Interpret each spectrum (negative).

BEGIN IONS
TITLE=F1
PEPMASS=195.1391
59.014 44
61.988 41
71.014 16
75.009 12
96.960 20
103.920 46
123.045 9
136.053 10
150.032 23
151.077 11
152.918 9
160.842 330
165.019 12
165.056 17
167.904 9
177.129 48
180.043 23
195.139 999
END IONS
Ion formula C12H19O2-; adduct and structure open. CE 27.5.

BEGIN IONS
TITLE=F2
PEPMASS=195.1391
61.988 10
103.920 8
109.066 44 C7H9O- (C5H10O lost)
111.082 39 C7H11O- (C5H8O lost)
122.037 8
125.097 9 C8H13O- (C4H6O lost)
135.118 5 C10H15- (C2H4O2 lost)
138.069 6
150.032 6
151.113 8 C10H15O- (C2H4O lost)
160.842 77
165.056 5
167.144 72 C11H19O- (CO lost)
179.108 51 C11H15O2- (CH4 lost)
180.113 6
195.139 999 C12H19O2- precursor
END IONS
Ion formula C12H19O2-; adduct and structure open. (p = 0.99). CE 27.5.

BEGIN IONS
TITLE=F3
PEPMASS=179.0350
134.038 69
135.045 999 C8H7O2- (CO2 lost)
136.049 32
179.035 137 C9H7O4- precursor
END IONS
[M-H]- of C9H8O4, probably Caffeic acid, O=C(O)C=Cc1ccc(O)c(O)c1. (p = 0.87). CE 27.5.
Structure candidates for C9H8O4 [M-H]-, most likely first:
Caffeic acid, O=C(O)C=Cc1ccc(O)c(O)c1: 0.87
something else: 0.13

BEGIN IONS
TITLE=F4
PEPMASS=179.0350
107.050 20
134.038 75
135.045 999 C8H7O2- (CO2 lost)
136.049 34
179.035 168 C9H7O4- precursor
END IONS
[M-H]- of C9H8O4, probably Caffeic acid, O=C(O)C=Cc1ccc(O)c(O)c1. (p = 0.87). CE 27.5.
Structure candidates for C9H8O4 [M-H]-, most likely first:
Caffeic acid, O=C(O)C=Cc1ccc(O)c(O)c1: 0.87
something else: 0.13

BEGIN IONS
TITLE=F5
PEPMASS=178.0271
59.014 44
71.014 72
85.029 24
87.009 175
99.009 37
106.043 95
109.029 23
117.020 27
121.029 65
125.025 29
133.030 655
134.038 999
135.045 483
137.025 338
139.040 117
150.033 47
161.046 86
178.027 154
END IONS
Losses from the precursor: CO2 to 134.038. Low-mass fragments fit 137.025 C7H5O3-, 121.029 C7H5O2-, 87.009 C3H3O3-, 71.014 C3H3O2-. Possible markers: 137.025 (hydroxybenzoate). No formula scored well. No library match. CE 27.5.

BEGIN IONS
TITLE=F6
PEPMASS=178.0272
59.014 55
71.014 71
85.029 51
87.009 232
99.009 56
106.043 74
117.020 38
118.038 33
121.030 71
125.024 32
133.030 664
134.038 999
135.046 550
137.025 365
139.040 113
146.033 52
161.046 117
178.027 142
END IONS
Losses from the precursor: CO2 to 134.038. Low-mass fragments fit 121.030 C7H5O2-, 99.009 C4H3O3-, 87.009 C3H3O3-, 85.029 C4H5O2-, 71.014 C3H3O2-, 59.014 C2H3O2-. No formula scored well. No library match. CE 27.5.

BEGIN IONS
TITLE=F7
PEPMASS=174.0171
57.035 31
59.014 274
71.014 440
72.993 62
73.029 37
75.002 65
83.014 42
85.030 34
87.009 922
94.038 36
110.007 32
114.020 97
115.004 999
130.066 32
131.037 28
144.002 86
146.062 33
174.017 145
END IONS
Low-mass fragments fit 115.004 C4H3O4-, 72.993 C2HO3-, 71.014 C3H3O2-, 59.014 C2H3O2-. No formula scored well. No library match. CE 27.5.

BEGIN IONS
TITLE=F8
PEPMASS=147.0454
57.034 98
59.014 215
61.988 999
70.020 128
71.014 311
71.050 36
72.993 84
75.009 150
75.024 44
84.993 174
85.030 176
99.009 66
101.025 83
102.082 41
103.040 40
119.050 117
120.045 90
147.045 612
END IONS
Ion formula C9H7O2-; adduct and structure open. CE 27.5.

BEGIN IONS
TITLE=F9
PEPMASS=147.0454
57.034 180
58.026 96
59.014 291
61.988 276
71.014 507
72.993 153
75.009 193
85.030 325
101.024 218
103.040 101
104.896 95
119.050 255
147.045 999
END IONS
Ion formula C9H7O2-; adduct and structure open. CE 27.5.

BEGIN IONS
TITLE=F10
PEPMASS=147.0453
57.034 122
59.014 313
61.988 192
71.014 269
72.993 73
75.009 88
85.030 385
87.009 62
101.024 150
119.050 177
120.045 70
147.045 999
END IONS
Ion formula C9H7O2-; adduct and structure open. CE 27.5.

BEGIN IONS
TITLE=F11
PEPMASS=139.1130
57.034 79 C3H5O- (C6H10 lost)
67.019 61 C4H3O- (C5H12 lost)
69.034 163 C4H5O- (C5H10 lost)
83.014 118
83.050 85 C5H7O- (C4H8 lost)
85.066 355 C5H9O- (C4H6 lost)
95.050 100 C6H7O- (C3H8 lost)
97.066 410 C6H9O- (C3H6 lost)
97.116 59
111.009 211
123.081 163 C8H11O- (CH4 lost)
137.096 62
139.113 999 C9H15O- precursor
END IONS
Ion C9H15O-, likely [M-H]- of C9H16O; structure open. (p = 0.88). CE 27.5.
Structure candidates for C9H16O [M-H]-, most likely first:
7-methyloct-6-en-4-one, CCCC(=O)CC=C(C)C: 0.09
4-Isopropylcyclohexanone, CC(C)C1CCC(=O)CC1: 0.04
something else: 0.87

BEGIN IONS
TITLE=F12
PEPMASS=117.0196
73.030 999 C3H5O2- (CO2 lost)
74.033 28
99.009 91 C4H3O3- (H2O lost)
117.019 116 C4H5O4- precursor
END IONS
[M-H]- of C4H6O4, probably Succinic acid, O=C(O)CCC(=O)O. (p = 0.73). CE 27.5.
Structure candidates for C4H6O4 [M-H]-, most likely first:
Succinic acid, O=C(O)CCC(=O)O: 0.73
something else: 0.27

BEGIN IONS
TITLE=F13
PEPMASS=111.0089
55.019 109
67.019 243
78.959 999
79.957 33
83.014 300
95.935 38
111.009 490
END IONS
Ion C5H3O3-, likely [M-H]- of C5H4O3; structure open. CE 27.5.

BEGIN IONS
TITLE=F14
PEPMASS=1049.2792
133.030 348 C8H5O2-
135.045 196 C8H7O2-
161.024 999 C9H5O3-
179.035 174 C9H7O4-
221.045 36
227.035 338 C13H7O4-
255.030 456
256.036 52
284.033 404 C15H8O6-•
285.040 626 C15H9O6-
286.044 38
417.082 276
631.188 955
632.191 86
763.229 37
917.236 579 C42H45O23-
918.237 97
1049.280 64 C47H53O27- precursor
END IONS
Tentative composition C47H53O27-. (p = 0.86). CE 27.5.

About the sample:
Organism listed for the study: Raphanus sativus
MS platform: Q Exactive
Data set: Reference metabolome of Raphanus sativus, several tissues, redundant spectra removed
